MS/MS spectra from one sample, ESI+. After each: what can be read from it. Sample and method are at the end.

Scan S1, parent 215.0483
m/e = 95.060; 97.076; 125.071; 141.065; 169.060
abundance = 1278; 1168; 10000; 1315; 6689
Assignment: Tentative composition C8H11N2O3S+. Estimated probability 0.80. Retention 1.9 min.
Peaks: 95.060 C5H7N2+; 97.076 C5H9N2+; 125.071 C6H9N2O+; 141.065 C6H9N2O2+; 169.060 C7H9N2O3+

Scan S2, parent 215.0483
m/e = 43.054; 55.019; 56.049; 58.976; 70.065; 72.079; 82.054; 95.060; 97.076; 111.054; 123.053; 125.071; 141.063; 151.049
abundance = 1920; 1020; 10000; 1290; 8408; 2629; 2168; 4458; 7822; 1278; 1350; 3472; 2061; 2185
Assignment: Tentative composition C8H11N2O3S+. Estimated probability 0.54. Retention 1.9 min.
Peaks: 43.054 C3H7+; 56.049 C3H6N+; 70.065 C4H8N+; 95.060 C5H7N2+; 97.076 C5H9N2+; 111.054 C5H7N2O+; 125.071 C6H9N2O+

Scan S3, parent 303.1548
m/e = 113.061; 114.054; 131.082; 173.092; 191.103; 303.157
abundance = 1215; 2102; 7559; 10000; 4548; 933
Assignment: [M+H]+ of C13H22N2O6, probably CC(=O)NC(CCCN(O)C(=O)C=C(C)CCO)C(=O)O. Estimated probability 0.72. Retention 1.9 min.
Peaks: 114.054 C5H8NO2+; 131.082 C5H11N2O2+; 173.092 C7H13N2O3+; 191.103 C7H15N2O4+ from *N(O)CCCC(NC(C)=O)C(=O)O; 303.157 C13H23N2O6+ precursor
Possible structures for C13H22N2O6 [M+H]+ (probability): CC(=O)NC(CCCN(O)C(=O)C=C(C)CCO)C(=O)O, p=0.72; none of these, p=0.28

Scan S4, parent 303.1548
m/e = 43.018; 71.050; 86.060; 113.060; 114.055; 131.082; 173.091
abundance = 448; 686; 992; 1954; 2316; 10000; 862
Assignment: Tentatively CC(=O)NC(CCCN(O)C(=O)C=C(C)CCO)C(=O)O (C13H22N2O6, [M+H]+). Estimated probability 0.68. Retention 1.9 min.
Peaks: 43.018 C2H3O+; 71.050 C4H7O+; 86.060 C4H8NO+; 113.060 C6H9O2+; 114.055 C5H8NO2+; 131.082 C5H11N2O2+; 173.091 C7H13N2O3+
Possible structures for C13H22N2O6 [M+H]+ (probability): CC(=O)NC(CCCN(O)C(=O)C=C(C)CCO)C(=O)O, p=0.68; none of these, p=0.32

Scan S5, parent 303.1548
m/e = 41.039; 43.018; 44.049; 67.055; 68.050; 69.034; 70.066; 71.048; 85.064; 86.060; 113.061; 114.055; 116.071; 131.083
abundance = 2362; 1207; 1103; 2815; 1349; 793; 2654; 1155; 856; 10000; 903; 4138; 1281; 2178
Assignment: Tentatively CC(=O)NC(CCCN(O)C(=O)C=C(C)CCO)C(=O)O (C13H22N2O6, [M+H]+). Class: Carboxylic acids and derivatives. Estimated probability 0.53. Retention 1.9 min.
Peaks: 41.039 C3H5+; 43.018 C2H3O+; 44.049 C2H6N+; 67.055 C5H7+; 68.050 C4H6N+; 69.034 C4H5O+; 70.066 C4H8N+; 71.048 C4H7O+; 85.064 C5H9O+; 86.060 C4H8NO+; 114.055 C5H8NO2+; 116.071 C5H10NO2+
Possible structures for C13H22N2O6 [M+H]+ (probability): CC(=O)NC(CCCN(O)C(=O)C=C(C)CCO)C(=O)O, p=0.53; none of these, p=0.47

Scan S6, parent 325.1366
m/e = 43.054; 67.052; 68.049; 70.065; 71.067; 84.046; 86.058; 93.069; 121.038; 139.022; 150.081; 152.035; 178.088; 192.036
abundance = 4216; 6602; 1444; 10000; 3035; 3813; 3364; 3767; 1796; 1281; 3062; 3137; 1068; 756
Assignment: [M+Na]+ of C13H22N2O6, probably CC(=O)NC(CCCN(O)C(=O)C=C(C)CCO)C(=O)O. A better scan would help confirm this. Estimated probability 0.71. Retention 1.9 min.
Peaks: 43.054 C3H7+; 68.049 C4H6N+; 70.065 C4H8N+; 93.069 C7H9+; 121.038 C4H6N2NaO+; 152.035 C7H6NO3+
Possible structures for C13H22N2O6 [M+Na]+ (probability): CC(=O)NC(CCCN(O)C(=O)C=C(C)CCO)C(=O)O, p=0.71; none of these, p=0.29

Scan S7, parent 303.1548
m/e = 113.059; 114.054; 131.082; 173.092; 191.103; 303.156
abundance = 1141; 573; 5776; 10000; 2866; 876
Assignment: [M+H]+ of C13H22N2O6, probably CC(=O)NC(CCCN(O)C(=O)C=C(C)CCO)C(=O)O. Estimated probability 0.72. Retention 1.9 min.
Peaks: 113.059 C6H9O2+ from *C(=O)C=C(C)CCO; 114.054 C5H8NO2+; 131.082 C5H11N2O2+; 173.092 C7H13N2O3+; 191.103 C7H15N2O4+ from *N(O)CCCC(NC(C)=O)C(=O)O; 303.156 C13H23N2O6+ precursor
Possible structures for C13H22N2O6 [M+H]+ (probability): CC(=O)NC(CCCN(O)C(=O)C=C(C)CCO)C(=O)O, p=0.72; none of these, p=0.28

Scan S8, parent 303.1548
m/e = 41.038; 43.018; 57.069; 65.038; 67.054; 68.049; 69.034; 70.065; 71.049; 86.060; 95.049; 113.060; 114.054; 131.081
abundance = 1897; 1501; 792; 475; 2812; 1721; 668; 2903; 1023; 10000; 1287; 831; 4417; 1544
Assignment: Tentatively CC(=O)NC(CCCN(O)C(=O)C=C(C)CCO)C(=O)O (C13H22N2O6, [M+H]+). Class: Carboxylic acids and derivatives. Estimated probability 0.54. Retention 1.9 min.
Peaks: 41.038 C3H5+; 43.018 C2H3O+; 57.069 C4H9+; 65.038 C5H5+; 67.054 C5H7+; 68.049 C4H6N+; 69.034 C4H5O+; 70.065 C4H8N+; 71.049 C4H7O+; 86.060 C4H8NO+; 95.049 C6H7O+; 113.060 C6H9O2+; 114.054 C5H8NO2+; 131.081 C5H11N2O2+
Possible structures for C13H22N2O6 [M+H]+ (probability): CC(=O)NC(CCCN(O)C(=O)C=C(C)CCO)C(=O)O, p=0.54; none of these, p=0.46

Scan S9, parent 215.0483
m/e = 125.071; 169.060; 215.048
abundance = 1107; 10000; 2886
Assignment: Tentative composition C8H11N2O3S+. Estimated probability 0.80. Retention 1.9 min.
Peaks: 125.071 C6H9N2O+; 169.060 C7H9N2O3+; 215.048 C8H11N2O3S+ precursor

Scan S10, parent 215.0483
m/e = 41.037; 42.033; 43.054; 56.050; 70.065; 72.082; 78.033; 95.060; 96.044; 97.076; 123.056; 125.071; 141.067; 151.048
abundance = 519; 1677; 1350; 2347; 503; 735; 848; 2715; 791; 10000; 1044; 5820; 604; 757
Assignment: Tentative composition C8H11N2O3S+. Estimated probability 0.54. Retention 2.0 min.
Peaks: 42.033 C2H4N+; 43.054 C3H7+; 56.050 C3H6N+; 70.065 C4H8N+; 78.033 C5H4N+; 95.060 C5H7N2+; 96.044 C5H6NO+; 97.076 C5H9N2+; 125.071 C6H9N2O+

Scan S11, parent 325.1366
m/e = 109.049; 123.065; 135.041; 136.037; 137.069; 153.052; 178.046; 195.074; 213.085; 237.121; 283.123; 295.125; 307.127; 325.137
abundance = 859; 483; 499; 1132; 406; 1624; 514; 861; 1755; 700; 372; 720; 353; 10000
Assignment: [M+Na]+ of C13H22N2O6, probably CC(=O)NC(CCCN(O)C(=O)C=C(C)CCO)C(=O)O. Estimated probability 0.75. Retention 2.0 min.
Peaks: 109.049 C3H9O4+; 123.065 C4H11O4+; 135.041 C6H8NaO2+; 136.037 C5H7NNaO2+; 137.069 C5H10N2NaO+; 153.052 C6H10NaO3+; 178.046 C7H9NNaO3+; 195.074 C7H12N2NaO3+; 213.085 C7H14N2NaO4+; 237.121 C10H18N2NaO3+; 295.125 C12H20N2NaO5+; 325.137 C13H22N2NaO6+ precursor
Possible structures for C13H22N2O6 [M+Na]+ (probability): CC(=O)NC(CCCN(O)C(=O)C=C(C)CCO)C(=O)O, p=0.75; none of these, p=0.25

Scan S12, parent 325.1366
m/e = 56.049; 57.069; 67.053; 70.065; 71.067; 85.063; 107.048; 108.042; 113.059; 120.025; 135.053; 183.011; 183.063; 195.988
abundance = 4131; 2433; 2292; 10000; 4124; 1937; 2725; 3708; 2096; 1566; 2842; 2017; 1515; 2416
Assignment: [M+Na]+ of C13H22N2O6, probably CC(=O)NC(CCCN(O)C(=O)C=C(C)CCO)C(=O)O. A better scan would help confirm this. Estimated probability 0.71. Retention 2.0 min.
Peaks: 56.049 C3H6N+; 57.069 C4H9+; 67.053 C5H7+; 70.065 C4H8N+; 107.048 C7H7O+; 108.042 C4H7NNaO+; 113.059 C6H9O2+ from *C(=O)C=C(C)CCO; 135.053 C5H8N2NaO+; 183.063 C7H12NaO4+
Possible structures for C13H22N2O6 [M+Na]+ (probability): CC(=O)NC(CCCN(O)C(=O)C=C(C)CCO)C(=O)O, p=0.71; none of these, p=0.29

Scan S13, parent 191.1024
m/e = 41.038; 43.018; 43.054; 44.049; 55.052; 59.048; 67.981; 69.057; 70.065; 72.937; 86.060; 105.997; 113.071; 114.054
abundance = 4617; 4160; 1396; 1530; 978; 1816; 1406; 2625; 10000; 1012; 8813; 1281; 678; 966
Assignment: Tentative composition C7H15N2O4+. Estimated probability 0.72. Retention 2.0 min.
Peaks: 41.038 C3H5+; 43.018 C2H3O+; 43.054 C3H7+; 44.049 C2H6N+; 59.048 C3H7O+; 70.065 C4H8N+; 86.060 C4H8NO+; 113.071 C5H9N2O+
Possible structures for C7H14N2O4 [M+H]+ (probability): CC(=O)N(O)CCCC(N)C(=O)O, p=0.51; none of these, p=0.49

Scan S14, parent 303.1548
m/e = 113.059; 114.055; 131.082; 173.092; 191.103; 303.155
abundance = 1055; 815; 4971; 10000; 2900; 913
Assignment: [M+H]+ of C13H22N2O6, probably CC(=O)NC(CCCN(O)C(=O)C=C(C)CCO)C(=O)O. Estimated probability 0.72. Retention 2.0 min.
Peaks: 113.059 C6H9O2+ from *C(=O)C=C(C)CCO; 114.055 C5H8NO2+; 131.082 C5H11N2O2+; 173.092 C7H13N2O3+; 191.103 C7H15N2O4+ from *N(O)CCCC(NC(C)=O)C(=O)O; 303.155 C13H23N2O6+ precursor
Possible structures for C13H22N2O6 [M+H]+ (probability): CC(=O)NC(CCCN(O)C(=O)C=C(C)CCO)C(=O)O, p=0.72; none of these, p=0.28

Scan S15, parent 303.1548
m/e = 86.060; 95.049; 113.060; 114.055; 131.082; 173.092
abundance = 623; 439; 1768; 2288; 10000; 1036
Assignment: Tentatively CC(=O)NC(CCCN(O)C(=O)C=C(C)CCO)C(=O)O (C13H22N2O6, [M+H]+). Estimated probability 0.68. Retention 2.0 min.
Peaks: 86.060 C4H8NO+; 95.049 C6H7O+; 113.060 C6H9O2+; 114.055 C5H8NO2+; 131.082 C5H11N2O2+; 173.092 C7H13N2O3+
Possible structures for C13H22N2O6 [M+H]+ (probability): CC(=O)NC(CCCN(O)C(=O)C=C(C)CCO)C(=O)O, p=0.68; none of these, p=0.32

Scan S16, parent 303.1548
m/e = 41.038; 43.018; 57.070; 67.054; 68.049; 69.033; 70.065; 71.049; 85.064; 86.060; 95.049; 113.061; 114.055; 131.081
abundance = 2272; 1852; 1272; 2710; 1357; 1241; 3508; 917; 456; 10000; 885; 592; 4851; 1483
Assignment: Tentatively CC(=O)NC(CCCN(O)C(=O)C=C(C)CCO)C(=O)O (C13H22N2O6, [M+H]+). Class: Carboxylic acids and derivatives. Estimated probability 0.54. Retention 2.0 min.
Peaks: 41.038 C3H5+; 43.018 C2H3O+; 57.070 C4H9+; 67.054 C5H7+; 68.049 C4H6N+; 69.033 C4H5O+; 70.065 C4H8N+; 71.049 C4H7O+; 85.064 C5H9O+; 86.060 C4H8NO+; 95.049 C6H7O+; 114.055 C5H8NO2+; 131.081 C5H11N2O2+
Possible structures for C13H22N2O6 [M+H]+ (probability): CC(=O)NC(CCCN(O)C(=O)C=C(C)CCO)C(=O)O, p=0.54; none of these, p=0.46

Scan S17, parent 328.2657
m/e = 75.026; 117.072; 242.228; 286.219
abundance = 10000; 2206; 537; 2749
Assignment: Mass differences fit C3H6 to 286.219. Tentative formulas, best first: C19H38NOS+ (50% of fragment height). Retention 2.0 min.

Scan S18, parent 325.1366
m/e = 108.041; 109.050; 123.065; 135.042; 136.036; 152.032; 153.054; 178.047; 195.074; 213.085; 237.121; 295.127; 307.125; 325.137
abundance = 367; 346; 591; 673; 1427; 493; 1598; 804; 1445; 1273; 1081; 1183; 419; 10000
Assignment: [M+Na]+ of C13H22N2O6, probably CC(=O)NC(CCCN(O)C(=O)C=C(C)CCO)C(=O)O. Estimated probability 0.75. Retention 2.0 min.
Peaks: 108.041 C4H7NNaO+; 109.050 C3H9O4+; 123.065 C4H11O4+; 135.042 C6H8NaO2+; 136.036 C5H7NNaO2+; 152.032 C5H7NNaO3+; 153.054 C8H9O3+; 178.047 C7H9NNaO3+; 195.074 C7H12N2NaO3+; 213.085 C7H14N2NaO4+; 237.121 C10H18N2NaO3+; 307.125 C13H20N2NaO5+; 325.137 C13H22N2NaO6+ precursor
Possible structures for C13H22N2O6 [M+Na]+ (probability): CC(=O)NC(CCCN(O)C(=O)C=C(C)CCO)C(=O)O, p=0.75; none of these, p=0.25

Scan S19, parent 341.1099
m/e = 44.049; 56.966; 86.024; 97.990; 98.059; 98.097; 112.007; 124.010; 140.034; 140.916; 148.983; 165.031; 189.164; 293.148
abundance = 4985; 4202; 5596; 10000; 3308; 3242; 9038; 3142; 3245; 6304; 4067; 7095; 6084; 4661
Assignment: Tentative composition C13H22KN2O6+. Another ion of the same compound would help confirm this. Retention 2.0 min.

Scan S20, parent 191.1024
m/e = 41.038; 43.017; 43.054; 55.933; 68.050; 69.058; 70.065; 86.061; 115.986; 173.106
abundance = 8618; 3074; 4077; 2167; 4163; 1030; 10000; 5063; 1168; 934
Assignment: Tentatively CC(=O)N(O)CCCC(N)C(=O)O (C7H14N2O4, [M+H]+). Class: Carboxylic acids and derivatives. Estimated probability 0.51. Retention 2.0 min.
Peaks: 41.038 C3H5+; 43.017 C2H3O+; 43.054 C3H7+; 68.050 C4H6N+; 70.065 C4H8N+
Possible structures for C7H14N2O4 [M+H]+ (probability): CC(=O)N(O)CCCC(N)C(=O)O, p=0.51; none of these, p=0.49

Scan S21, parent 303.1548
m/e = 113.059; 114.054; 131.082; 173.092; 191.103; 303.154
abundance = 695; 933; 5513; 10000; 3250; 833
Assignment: [M+H]+ of C13H22N2O6, probably CC(=O)NC(CCCN(O)C(=O)C=C(C)CCO)C(=O)O. Estimated probability 0.72. Retention 2.0 min.
Peaks: 113.059 C6H9O2+ from *C(=O)C=C(C)CCO; 114.054 C5H8NO2+; 131.082 C5H11N2O2+; 173.092 C7H13N2O3+; 191.103 C7H15N2O4+ from *N(O)CCCC(NC(C)=O)C(=O)O; 303.154 C13H23N2O6+ precursor
Possible structures for C13H22N2O6 [M+H]+ (probability): CC(=O)NC(CCCN(O)C(=O)C=C(C)CCO)C(=O)O, p=0.72; none of these, p=0.28

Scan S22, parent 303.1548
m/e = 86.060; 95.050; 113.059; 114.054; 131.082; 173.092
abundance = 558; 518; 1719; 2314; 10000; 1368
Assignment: Tentatively CC(=O)NC(CCCN(O)C(=O)C=C(C)CCO)C(=O)O (C13H22N2O6, [M+H]+). Estimated probability 0.68. Retention 2.0 min.
Peaks: 86.060 C4H8NO+; 95.050 C6H7O+; 113.059 C6H9O2+; 114.054 C5H8NO2+; 131.082 C5H11N2O2+; 173.092 C7H13N2O3+
Possible structures for C13H22N2O6 [M+H]+ (probability): CC(=O)NC(CCCN(O)C(=O)C=C(C)CCO)C(=O)O, p=0.68; none of these, p=0.32

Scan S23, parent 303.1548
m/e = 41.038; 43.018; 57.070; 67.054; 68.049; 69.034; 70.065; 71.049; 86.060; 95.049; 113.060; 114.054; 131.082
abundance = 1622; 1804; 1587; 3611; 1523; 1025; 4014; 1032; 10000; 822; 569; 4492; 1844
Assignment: Tentatively CC(=O)NC(CCCN(O)C(=O)C=C(C)CCO)C(=O)O (C13H22N2O6, [M+H]+). Class: Carboxylic acids and derivatives. Estimated probability 0.54. Retention 2.0 min.
Peaks: 41.038 C3H5+; 43.018 C2H3O+; 57.070 C4H9+; 67.054 C5H7+; 68.049 C4H6N+; 69.034 C4H5O+; 70.065 C4H8N+; 71.049 C4H7O+; 86.060 C4H8NO+; 95.049 C6H7O+; 113.060 C6H9O2+; 114.054 C5H8NO2+; 131.082 C5H11N2O2+
Possible structures for C13H22N2O6 [M+H]+ (probability): CC(=O)NC(CCCN(O)C(=O)C=C(C)CCO)C(=O)O, p=0.54; none of these, p=0.46

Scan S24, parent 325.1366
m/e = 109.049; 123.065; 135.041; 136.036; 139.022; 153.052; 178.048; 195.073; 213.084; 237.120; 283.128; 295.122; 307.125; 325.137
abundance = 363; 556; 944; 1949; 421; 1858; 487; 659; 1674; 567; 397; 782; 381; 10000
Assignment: [M+Na]+ of C13H22N2O6, probably CC(=O)NC(CCCN(O)C(=O)C=C(C)CCO)C(=O)O. Estimated probability 0.74. Retention 2.0 min.
Peaks: 109.049 C3H9O4+; 123.065 C4H11O4+; 135.041 C6H8NaO2+; 136.036 C5H7NNaO2+; 153.052 C6H10NaO3+; 178.048 C7H9NNaO3+; 195.073 C7H12N2NaO3+; 213.084 C7H14N2NaO4+; 237.120 C10H18N2NaO3+; 283.128 C13H19N2O5+; 307.125 C13H20N2NaO5+; 325.137 C13H22N2NaO6+ precursor
Possible structures for C13H22N2O6 [M+Na]+ (probability): CC(=O)NC(CCCN(O)C(=O)C=C(C)CCO)C(=O)O, p=0.74; none of these, p=0.26

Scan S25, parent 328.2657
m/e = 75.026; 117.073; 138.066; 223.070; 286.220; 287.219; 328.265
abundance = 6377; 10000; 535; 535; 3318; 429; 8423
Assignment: Mass differences fit C3H6 to 286.220. Tentative formulas, best first: C19H38NOS+ (54% of fragment height). Retention 2.0 min.

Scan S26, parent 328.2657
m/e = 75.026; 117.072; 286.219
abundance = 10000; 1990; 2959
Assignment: Mass differences fit C3H6 to 286.219. Tentative formulas, best first: C19H38NOS+ (59% of fragment height). Retention 2.0 min.

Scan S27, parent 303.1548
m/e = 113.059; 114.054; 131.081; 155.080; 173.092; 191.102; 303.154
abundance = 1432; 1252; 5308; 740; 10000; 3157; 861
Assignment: [M+H]+ of C13H22N2O6, probably CC(=O)NC(CCCN(O)C(=O)C=C(C)CCO)C(=O)O. Estimated probability 0.72. Retention 2.0 min.
Peaks: 113.059 C6H9O2+ from *C(=O)C=C(C)CCO; 114.054 C5H8NO2+; 131.081 C5H11N2O2+; 155.080 C7H11N2O2+; 173.092 C7H13N2O3+; 191.102 C7H15N2O4+ from *N(O)CCCC(NC(C)=O)C(=O)O; 303.154 C13H23N2O6+ precursor
Possible structures for C13H22N2O6 [M+H]+ (probability): CC(=O)NC(CCCN(O)C(=O)C=C(C)CCO)C(=O)O, p=0.72; none of these, p=0.28

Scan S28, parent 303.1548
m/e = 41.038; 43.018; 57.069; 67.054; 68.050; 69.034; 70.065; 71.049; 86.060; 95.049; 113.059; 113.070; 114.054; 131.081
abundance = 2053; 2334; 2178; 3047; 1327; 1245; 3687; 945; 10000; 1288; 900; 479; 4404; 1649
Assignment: Tentatively CC(=O)NC(CCCN(O)C(=O)C=C(C)CCO)C(=O)O (C13H22N2O6, [M+H]+). Class: Carboxylic acids and derivatives. Estimated probability 0.54. Retention 2.0 min.
Peaks: 41.038 C3H5+; 43.018 C2H3O+; 57.069 C4H9+; 67.054 C5H7+; 68.050 C4H6N+; 69.034 C4H5O+; 70.065 C4H8N+; 71.049 C4H7O+; 86.060 C4H8NO+; 95.049 C6H7O+; 113.059 C6H9O2+; 113.070 C5H9N2O+; 114.054 C5H8NO2+; 131.081 C5H11N2O2+
Possible structures for C13H22N2O6 [M+H]+ (probability): CC(=O)NC(CCCN(O)C(=O)C=C(C)CCO)C(=O)O, p=0.54; none of these, p=0.46

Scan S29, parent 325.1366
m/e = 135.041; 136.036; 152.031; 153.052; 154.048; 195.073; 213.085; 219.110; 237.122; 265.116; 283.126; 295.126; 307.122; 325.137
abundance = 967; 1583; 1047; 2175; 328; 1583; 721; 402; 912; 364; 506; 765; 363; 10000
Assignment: [M+Na]+ of C13H22N2O6, probably CC(=O)NC(CCCN(O)C(=O)C=C(C)CCO)C(=O)O. Estimated probability 0.74. Retention 2.0 min.
Peaks: 135.041 C6H8NaO2+; 136.036 C5H7NNaO2+; 152.031 C5H7NNaO3+; 153.052 C6H10NaO3+; 154.048 C5H9NNaO3+; 195.073 C7H12N2NaO3+; 219.110 C10H16N2NaO2+; 237.122 C12H17N2O3+; 265.116 C11H18N2NaO4+; 283.126 C11H20N2NaO5+; 295.126 C12H20N2NaO5+; 325.137 C13H22N2NaO6+ precursor
Possible structures for C13H22N2O6 [M+Na]+ (probability): CC(=O)NC(CCCN(O)C(=O)C=C(C)CCO)C(=O)O, p=0.74; none of these, p=0.26

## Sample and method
Source: Penicillium atrosanguineum
Acquired on: 6545 Q-TOF LC/MS
Preparation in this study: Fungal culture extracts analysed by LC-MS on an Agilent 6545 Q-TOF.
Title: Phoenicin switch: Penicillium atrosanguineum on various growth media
